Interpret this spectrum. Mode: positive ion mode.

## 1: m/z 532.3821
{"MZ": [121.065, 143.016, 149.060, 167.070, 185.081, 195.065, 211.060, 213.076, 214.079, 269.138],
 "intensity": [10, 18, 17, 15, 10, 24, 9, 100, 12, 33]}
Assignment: Tentative composition C26H55NNaO8+. Another ion of the same compound would help confirm this. (p = 0.65). Retention time: 5.8 min.
Peak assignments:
  213.076 C10H13O5+
  195.065 C10H11O4+
  185.081 C9H13O4+
  167.070 C9H11O3+
  149.060 C9H9O2+
  121.065 C8H9O+

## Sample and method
Sample origin: Zea mays
MS platform: Q-Exactive
Study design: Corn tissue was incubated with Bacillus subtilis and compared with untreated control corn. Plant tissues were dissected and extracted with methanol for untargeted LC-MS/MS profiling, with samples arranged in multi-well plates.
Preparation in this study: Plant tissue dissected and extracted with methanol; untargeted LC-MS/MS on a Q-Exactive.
Extract: methanol
Material: corn plant tissue
Treatment: untreated control
Dataset: Corn-Bacillus Interaction V
Accession: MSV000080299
